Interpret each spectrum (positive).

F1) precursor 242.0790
{55.055, 2} C4H7+,{71.050, 3} C4H7O+,{77.872, 2},{81.070, 4} C6H9+,{85.029, 1} C4H5O2+,{95.022, 2},{95.085, 3} C7H11+,{96.042, 2} C3H7NNaO+,{99.044, 4} C5H7O2+,{105.034, 2} C7H5O+,{105.070, 2} C8H9+,{119.086, 2} C9H11+,{123.081, 7} C8H11O+,{125.059, 2} C7H9O2+,{125.096, 3},{133.102, 1} C10H13+,{138.027, 16},{154.873, 2},{165.091, 2} C10H13O2+,{172.951, 2},{179.107, 3},{181.049, 2},{194.943, 3},{207.102, 3},{207.136, 2},{210.112, 3},{217.958, 2},{242.079, 100} C12H13NNaO3+ (precursor)
Interpretation: Ion C12H13NNaO3+, likely [M+Na]+ of C12H13NO3; structure open. A better scan would help confirm this. Eluted at 34 s.

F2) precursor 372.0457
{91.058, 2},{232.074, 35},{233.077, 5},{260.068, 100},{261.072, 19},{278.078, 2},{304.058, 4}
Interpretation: Ranked ion formulas (unconfirmed): C10H19N3O6PS2+, score 0.11. Eluted at 34 s.

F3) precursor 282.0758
{182.060, 2},{210.055, 8} C13H8NO2+,{210.091, 4} C14H12NO+,{238.087, 99} C15H12NO2+,{239.090, 17},{282.076, 100} C16H12NO4+ (precursor)
Interpretation: Ion C16H12NO4+, likely [M+H]+ of C16H11NO4; structure open. Eluted at 34 s.

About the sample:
Organism or sample type: Homo sapiens
Mass spectrometer: Q Exactive
Study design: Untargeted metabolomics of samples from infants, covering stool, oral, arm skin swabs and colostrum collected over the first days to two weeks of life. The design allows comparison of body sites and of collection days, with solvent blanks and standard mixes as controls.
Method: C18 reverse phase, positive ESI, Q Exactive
Run type: standard
Extract: ethanol-water (9:1)
